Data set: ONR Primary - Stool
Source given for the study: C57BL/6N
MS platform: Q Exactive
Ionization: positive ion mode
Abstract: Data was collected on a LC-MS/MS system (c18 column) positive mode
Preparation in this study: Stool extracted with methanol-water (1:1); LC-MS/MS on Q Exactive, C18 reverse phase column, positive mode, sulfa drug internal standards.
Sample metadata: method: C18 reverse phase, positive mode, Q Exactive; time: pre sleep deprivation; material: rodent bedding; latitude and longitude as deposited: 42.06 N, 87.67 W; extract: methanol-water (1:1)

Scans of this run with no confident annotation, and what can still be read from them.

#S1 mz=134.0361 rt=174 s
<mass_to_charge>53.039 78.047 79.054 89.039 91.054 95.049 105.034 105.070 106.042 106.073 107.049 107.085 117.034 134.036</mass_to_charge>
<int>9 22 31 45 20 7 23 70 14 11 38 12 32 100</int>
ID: Mass differences fit CO to 106.042. By mass alone: 89.039 C7H5+, 53.039 C4H5+. No confident formula. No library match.

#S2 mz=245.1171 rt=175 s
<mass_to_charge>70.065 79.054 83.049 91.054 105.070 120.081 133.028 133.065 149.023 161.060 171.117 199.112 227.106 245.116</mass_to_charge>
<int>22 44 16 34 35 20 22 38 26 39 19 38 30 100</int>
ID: Mass differences fit H2O to 227.106, CH2O2 to 199.112, C2H2O3 to 171.117. By mass alone: 171.117 C13H15+, 120.081 C8H10N+, 105.070 C8H9+, 91.054 C7H7+, 83.049 C5H7O+, 79.054 C6H7+, 70.065 C4H8N+. No confident formula. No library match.

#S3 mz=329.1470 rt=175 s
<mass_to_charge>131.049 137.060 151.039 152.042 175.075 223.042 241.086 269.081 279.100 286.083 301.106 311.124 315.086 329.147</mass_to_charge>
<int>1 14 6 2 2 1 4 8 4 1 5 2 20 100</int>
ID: Composition C16H22N2NaO4+; not identified further. Another ion of the same compound would help confirm this.

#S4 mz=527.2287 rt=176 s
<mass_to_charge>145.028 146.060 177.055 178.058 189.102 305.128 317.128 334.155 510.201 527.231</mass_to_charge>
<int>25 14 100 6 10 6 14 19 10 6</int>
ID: C30H31N4O5+; most likely C30H30N4O5 as [M+H]+. No structure assigned.
Peak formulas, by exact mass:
527.231 = precursor
510.201 = C30H28N3O5+ loss of NH3
334.155 = C20H20N3O2+
317.128 = C20H17N2O2+
305.128 = C19H17N2O2+
189.102 = C11H13N2O+
177.055 = C10H9O3+
146.060 = C9H8NO+
145.028 = C9H5O2+

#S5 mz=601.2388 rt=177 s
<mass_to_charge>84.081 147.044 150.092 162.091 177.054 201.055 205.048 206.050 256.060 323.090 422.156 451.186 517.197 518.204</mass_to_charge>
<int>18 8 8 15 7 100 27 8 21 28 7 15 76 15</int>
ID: By mass alone: 150.092 C9H12NO+, 84.081 C5H10N+. No confident formula. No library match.

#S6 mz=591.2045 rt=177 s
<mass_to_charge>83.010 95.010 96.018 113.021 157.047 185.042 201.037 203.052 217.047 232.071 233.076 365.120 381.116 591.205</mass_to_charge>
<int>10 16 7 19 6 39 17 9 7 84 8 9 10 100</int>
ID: C27H36NaO13+; most likely C27H36O13 as [M+Na]+. No structure assigned.
Peak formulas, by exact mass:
591.205 = precursor
381.116 = C16H22NaO9+
365.120 = C16H22NaO8+
232.071 = C11H13NaO4+•
217.047 = C10H10NaO4+
203.052 = C6H12NaO6+
201.037 = C6H10NaO6+
185.042 = C6H10NaO5+
157.047 = C5H10NaO4+
113.021 = C3H6NaO3+
95.010 = C3H4NaO2+
83.010 = C2H4NaO2+
Ranked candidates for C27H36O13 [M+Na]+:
6% Citrusin B, COc1cc(C(O)C(CO)Oc2c(OC)cc(C=CCO)cc2OC)ccc1OC1OC(CO)C(O)C(O)C1O
5% COc1cc(C(O)C(COC2OC(CO)C(O)C(O)C2O)Oc2c(OC)cc(C=CCO)cc2OC)ccc1O
5% Guaiacylglycerol beta-sinapyl ether 7-O-glucoside, COc1cc(C(OC2OC(CO)C(O)C(O)C2O)C(CO)Oc2c(OC)cc(C=CCO)cc2OC)ccc1O
84% other

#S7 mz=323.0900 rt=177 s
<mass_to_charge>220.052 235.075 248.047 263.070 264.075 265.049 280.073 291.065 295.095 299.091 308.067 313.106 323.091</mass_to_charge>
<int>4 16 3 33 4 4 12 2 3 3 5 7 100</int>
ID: Tentative composition C19H15O5+.
Peak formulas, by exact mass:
323.091 = precursor
308.067 = C18H12O5+•
295.095 = C18H15O4+ loss of CO
291.065 = C18H11O4+ loss of CH4O
280.073 = C17H12O4+•
265.049 = C16H9O4+ loss of C3H6O
263.070 = C17H11O3+ loss of C2H4O2
235.075 = C16H11O2+ loss of C3H4O3
220.052 = C15H8O2+•

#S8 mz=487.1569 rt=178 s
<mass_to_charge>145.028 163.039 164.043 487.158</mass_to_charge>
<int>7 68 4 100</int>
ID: No confident formula. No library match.

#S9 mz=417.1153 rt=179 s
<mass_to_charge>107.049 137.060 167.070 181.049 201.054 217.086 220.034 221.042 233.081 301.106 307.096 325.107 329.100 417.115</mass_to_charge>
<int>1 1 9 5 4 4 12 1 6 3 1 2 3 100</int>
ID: Tentatively COc1cc(C(O)C(CO)Oc2c(OC)cc(C(=O)O)cc2OC)ccc1O or a related isomer (C19H22O9, [M+Na]+).
Peak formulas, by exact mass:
417.115 = precursor
329.100 = C16H18NaO6+ loss of C3H4O3
325.107 = C19H17O5+ loss of H5NaO4
301.106 = C17H17O5+
233.081 = C13H13O4+
221.042 = C9H10NaO5+
220.034 = C9H9NaO5+•
217.086 = C13H13O3+
181.049 = C9H9O4+
167.070 = C9H11O3+
137.060 = C8H9O2+
107.049 = C7H7O+
Ranked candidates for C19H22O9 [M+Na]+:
41% COc1cc(C(O)C(CO)Oc2c(OC)cc(C(=O)O)cc2OC)ccc1O
6% COc1cc(C(O)COc2c(OC)cc(C(=O)O)cc2OC)cc(OC)c1O
53% other

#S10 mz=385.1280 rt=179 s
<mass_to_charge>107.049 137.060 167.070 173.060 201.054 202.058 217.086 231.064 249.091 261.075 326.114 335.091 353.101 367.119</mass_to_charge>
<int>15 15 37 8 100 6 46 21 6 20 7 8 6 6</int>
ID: C21H21O7+; most likely C21H20O7 as [M+H]+. No structure assigned.
Peak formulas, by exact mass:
353.101 = C20H17O6+ loss of CH4O
335.091 = C20H15O5+ loss of CH6O2
261.075 = C14H13O5+
249.091 = C17H13O2+
217.086 = C13H13O3+
201.054 = C12H9O3+
173.060 = C11H9O2+
167.070 = C9H11O3+
137.060 = C8H9O2+
107.049 = C7H7O+

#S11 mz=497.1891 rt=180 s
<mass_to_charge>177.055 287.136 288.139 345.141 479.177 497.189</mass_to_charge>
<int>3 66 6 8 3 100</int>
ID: Tentative formulas, best first: C24H30N2NaO8+ (score 0.31, explains 100%); C24H28F3N2O6+ (score 0.24, explains 100%). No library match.

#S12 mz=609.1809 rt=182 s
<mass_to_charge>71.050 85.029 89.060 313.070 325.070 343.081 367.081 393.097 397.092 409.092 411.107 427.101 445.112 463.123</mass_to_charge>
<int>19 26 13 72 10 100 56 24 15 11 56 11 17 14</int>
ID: Tentatively COc1cc2oc(-c3ccc(O)c(O)c3)cc(=O)c2c(O)c1C1OC(CO)C(O)C(O)C1OC1OC(C)C(O)C(O)C1O or a related isomer (C28H32O15, [M+H]+). Likely class: Flavonoids.
Peak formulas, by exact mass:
463.123 = C22H23O11+
445.112 = C22H21O10+
427.101 = C22H19O9+
411.107 = C22H19O8+
397.092 = C21H17O8+
367.081 = C20H15O7+
343.081 = C18H15O7+
325.070 = C18H13O6+
313.070 = C17H13O6+
89.060 = C4H9O2+
85.029 = C4H5O2+
71.050 = C4H7O+

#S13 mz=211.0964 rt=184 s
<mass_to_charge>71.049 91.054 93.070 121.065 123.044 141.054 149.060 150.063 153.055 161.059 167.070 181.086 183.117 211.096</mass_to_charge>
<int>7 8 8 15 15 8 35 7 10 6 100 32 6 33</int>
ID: Composition C11H15O4+; not identified further. A better scan would help confirm this.
Peak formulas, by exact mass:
211.096 = precursor
181.086 = C10H13O3+ loss of CH2O
167.070 = C9H11O3+ loss of C2H4O
161.059 = C10H9O2+ loss of CH6O2
153.055 = C8H9O3+ loss of C3H6O
149.060 = C9H9O2+ loss of C2H6O2
141.054 = C7H9O3+ loss of C4H6O
123.044 = C7H7O2+ loss of C4H8O2
121.065 = C8H9O+ loss of C3H6O3
93.070 = C7H9+
91.054 = C7H7+
71.049 = C4H7O+

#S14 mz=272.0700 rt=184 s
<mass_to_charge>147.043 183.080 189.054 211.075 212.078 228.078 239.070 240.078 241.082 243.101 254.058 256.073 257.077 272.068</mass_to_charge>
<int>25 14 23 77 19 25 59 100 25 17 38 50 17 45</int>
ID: No confident formula. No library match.

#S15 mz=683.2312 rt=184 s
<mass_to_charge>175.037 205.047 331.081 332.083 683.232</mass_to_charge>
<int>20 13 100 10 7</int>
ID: Tentative formulas, best first: C33H40NaO14+ (score 0.39, explains 81%). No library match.

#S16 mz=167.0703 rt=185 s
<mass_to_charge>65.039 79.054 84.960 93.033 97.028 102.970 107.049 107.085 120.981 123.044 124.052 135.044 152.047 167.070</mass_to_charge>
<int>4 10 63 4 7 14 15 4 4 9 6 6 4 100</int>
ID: Composition C9H11O3+; not identified further. A better scan would help confirm this.

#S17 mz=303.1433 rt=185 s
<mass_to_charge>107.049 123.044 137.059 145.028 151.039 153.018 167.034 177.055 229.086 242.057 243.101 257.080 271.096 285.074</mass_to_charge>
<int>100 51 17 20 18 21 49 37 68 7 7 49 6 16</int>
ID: By mass alone: 123.044 C7H7O2+, 107.049 C7H7O+. Tentative formulas, best first: C14H23O7+ (score 0.48, explains 56%). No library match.

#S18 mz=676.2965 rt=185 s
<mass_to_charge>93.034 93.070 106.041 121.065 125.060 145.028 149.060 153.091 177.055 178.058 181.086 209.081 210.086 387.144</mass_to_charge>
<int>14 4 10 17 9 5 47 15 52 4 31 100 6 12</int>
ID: C34H46NO13+; most likely C34H42O13 as [M+NH4]+. No structure assigned.
Peak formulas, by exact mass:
387.144 = C21H23O7+
209.081 = C11H13O4+
181.086 = C10H13O3+
177.055 = C10H9O3+
153.091 = C9H13O2+
149.060 = C9H9O2+
145.028 = C9H5O2+
125.060 = C7H9O2+
121.065 = C8H9O+
93.070 = C7H9+
93.034 = C6H5O+

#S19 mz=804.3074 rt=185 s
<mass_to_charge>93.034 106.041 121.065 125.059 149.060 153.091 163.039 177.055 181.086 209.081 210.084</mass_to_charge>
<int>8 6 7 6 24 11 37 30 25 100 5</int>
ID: By mass alone: 153.091 C9H13O2+, 125.059 C7H9O2+, 121.065 C8H9O+, 93.034 C6H5O+. No confident formula. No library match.

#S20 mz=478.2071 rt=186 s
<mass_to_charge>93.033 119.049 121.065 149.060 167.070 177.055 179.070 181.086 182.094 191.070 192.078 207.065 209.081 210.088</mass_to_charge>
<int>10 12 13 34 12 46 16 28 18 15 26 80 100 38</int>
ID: Tentative composition C24H32NO9+.
Peak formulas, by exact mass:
210.088 = C11H14O4+•
209.081 = C11H13O4+
207.065 = C11H11O4+
192.078 = C11H12O3+•
191.070 = C11H11O3+
182.094 = C10H14O3+•
181.086 = C10H13O3+
179.070 = C10H11O3+
177.055 = C10H9O3+
167.070 = C9H11O3+
149.060 = C9H9O2+
121.065 = C8H9O+
119.049 = C8H7O+
93.033 = C6H5O+

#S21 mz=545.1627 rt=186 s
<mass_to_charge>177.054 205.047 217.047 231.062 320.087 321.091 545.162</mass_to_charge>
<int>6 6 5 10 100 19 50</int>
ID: Tentative composition C25H30NaO12+.
Peak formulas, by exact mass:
545.162 = precursor
320.087 = C14H17NaO7+•
231.062 = C11H12NaO4+
217.047 = C10H10NaO4+
205.047 = C9H10NaO4+
177.054 = C10H9O3+

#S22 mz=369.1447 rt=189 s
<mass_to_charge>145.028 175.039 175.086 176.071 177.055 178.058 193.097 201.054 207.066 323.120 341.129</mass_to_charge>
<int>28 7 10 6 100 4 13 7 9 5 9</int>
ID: Tentative formulas, best first: C20H21N2O5+ (score 0.40, explains 85%). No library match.

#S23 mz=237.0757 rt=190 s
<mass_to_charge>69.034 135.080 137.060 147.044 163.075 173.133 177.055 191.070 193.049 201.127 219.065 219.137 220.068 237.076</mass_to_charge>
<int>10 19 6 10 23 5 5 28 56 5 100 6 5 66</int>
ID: Tentatively Radicinin, CC=Cc1cc2c(c(=O)o1)C(=O)C(O)C(C)O2 (C12H12O5, [M+H]+). Likely class: Organooxygen compounds.
Peak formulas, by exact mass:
237.076 = precursor
219.065 = C12H11O4+ loss of H2O
193.049 = C10H9O4+ loss of C2H4O
191.070 = C11H11O3+ loss of CH2O2
177.055 = C10H9O3+ loss of C2H4O2
163.075 = C10H11O2+ loss of C2H2O3
147.044 = C9H7O2+ loss of C3H6O3
137.060 = C8H9O2+
135.080 = C9H11O+
69.034 = C4H5O+
Ranked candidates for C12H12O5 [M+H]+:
63% Radicinin, CC=Cc1cc2c(c(=O)o1)C(=O)C(O)C(C)O2
37% other

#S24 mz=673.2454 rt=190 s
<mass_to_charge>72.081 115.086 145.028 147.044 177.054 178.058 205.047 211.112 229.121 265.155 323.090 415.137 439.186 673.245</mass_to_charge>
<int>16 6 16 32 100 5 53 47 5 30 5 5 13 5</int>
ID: C32H42NaO14+; most likely C32H42O14 as [M+Na]+. No structure assigned. A better scan would help confirm this.
Peak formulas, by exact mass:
673.245 = precursor
415.137 = C20H24NaO8+
323.090 = C17H16NaO5+
211.112 = C15H15O+
205.047 = C9H10NaO4+
177.054 = C10H9O3+
147.044 = C9H7O2+
145.028 = C9H5O2+
Ranked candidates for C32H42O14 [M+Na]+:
31% COc1cc(C(O)C(CO)Oc2c(OC)cc(C(O)C(CO)Oc3c(OC)cc(CC(O)CO)cc3OC)cc2OC)ccc1O
5% COc1cc(C(O)C(CO)Oc2c(OC)cc(C(O)C(CO)Oc3c(OC)cc(C(C)O)cc3OC)cc2OC)cc(OC)c1O (in silico)
64% other

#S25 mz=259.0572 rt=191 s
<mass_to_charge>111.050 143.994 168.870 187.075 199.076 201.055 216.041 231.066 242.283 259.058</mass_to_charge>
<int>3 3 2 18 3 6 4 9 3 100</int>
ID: Tentative composition C12H12NaO5+.

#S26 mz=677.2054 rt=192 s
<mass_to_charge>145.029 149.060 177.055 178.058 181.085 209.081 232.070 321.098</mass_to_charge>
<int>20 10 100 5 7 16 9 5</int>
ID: Tentative formulas, best first: C30H38NaO16+ (score 0.38, explains 93%). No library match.

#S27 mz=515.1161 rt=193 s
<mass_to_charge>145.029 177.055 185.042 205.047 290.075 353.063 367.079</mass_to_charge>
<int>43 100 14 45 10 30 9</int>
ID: Mass differences fit C6H10O5 to 353.063. No confident formula. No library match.

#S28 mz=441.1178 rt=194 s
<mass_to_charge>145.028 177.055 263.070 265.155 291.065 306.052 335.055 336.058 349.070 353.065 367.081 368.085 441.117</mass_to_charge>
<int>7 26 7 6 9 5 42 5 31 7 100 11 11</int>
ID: C23H21O9+; most likely C23H20O9 as [M+H]+. No structure assigned.
Peak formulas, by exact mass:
441.117 = precursor
367.081 = C20H15O7+ loss of C3H6O2
353.065 = C19H13O7+ loss of C4H8O2
349.070 = C20H13O6+ loss of C3H8O3
335.055 = C19H11O6+
291.065 = C18H11O4+
263.070 = C17H11O3+
177.055 = C10H9O3+
145.028 = C9H5O2+

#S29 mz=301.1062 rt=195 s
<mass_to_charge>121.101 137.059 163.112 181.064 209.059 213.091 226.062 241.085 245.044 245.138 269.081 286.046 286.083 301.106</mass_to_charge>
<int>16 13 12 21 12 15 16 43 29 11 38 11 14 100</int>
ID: Tentative composition C17H17O5+.
Peak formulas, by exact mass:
301.106 = precursor
286.083 = C16H14O5+•
269.081 = C16H13O4+ loss of CH4O
245.044 = C13H9O5+ loss of C4H8
241.085 = C15H13O3+ loss of C2H4O2
226.062 = C14H10O3+•
213.091 = C14H13O2+ loss of C3H4O3
209.059 = C14H9O2+ loss of C3H8O3
181.064 = C13H9O+
137.059 = C8H9O2+
121.101 = C9H13+
Ranked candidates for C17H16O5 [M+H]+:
14% 3,4,6-trimethoxyphenanthrene-2,7-diol, COc1cc2c(ccc3cc(O)c(OC)c(OC)c32)cc1O
86% other
